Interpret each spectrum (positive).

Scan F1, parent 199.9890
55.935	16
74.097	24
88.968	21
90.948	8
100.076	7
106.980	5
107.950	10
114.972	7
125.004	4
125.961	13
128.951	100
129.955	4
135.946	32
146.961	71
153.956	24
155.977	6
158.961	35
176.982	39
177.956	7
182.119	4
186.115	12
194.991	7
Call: Reads as inorganic or metal-containing ion. Estimated probability 0.80. Retention 71 s.

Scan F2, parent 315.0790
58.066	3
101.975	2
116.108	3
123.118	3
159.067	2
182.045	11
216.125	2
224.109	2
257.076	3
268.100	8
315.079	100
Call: Likely EDTA, O=C(O)CN(CCN(CC(=O)O)CC(=O)O)CC(=O)O (C10H16N2O8, [M+Na]+). Likely class: Carboxylic acids and derivatives. A better scan would help confirm this. Estimated probability 0.79. Retention 72 s.
Assigned peaks: m/z 315.079 C10H16N2NaO8+ precursor; m/z 257.076 C10H13N2O6+ (H3NaO2 lost); m/z 182.045 C8H8NO4+; m/z 116.108 C6H14NO+; m/z 58.066 C3H8N+
Ranked candidates for C10H16N2O8 [M+Na]+: EDTA, O=C(O)CN(CCN(CC(=O)O)CC(=O)O)CC(=O)O (79%); O=CC(O)N(CCN(CC(=O)O)CC(=O)O)CC(=O)O (4%); something else (17%)

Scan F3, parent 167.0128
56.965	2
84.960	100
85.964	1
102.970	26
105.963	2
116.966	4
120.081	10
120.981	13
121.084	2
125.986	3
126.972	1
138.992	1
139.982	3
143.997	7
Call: Reads as inorganic or metal-containing ion. Estimated probability 0.80. Retention 72 s.

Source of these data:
Organism: Homo sapiens
Acquired on: Q Exactive
Preparation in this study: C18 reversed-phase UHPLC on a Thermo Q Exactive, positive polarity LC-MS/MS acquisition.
Material: blood plasma
Method: C18 RP-UHPLC, positive mode, Q Exactive
Title: ONR HumanStudy
Accession: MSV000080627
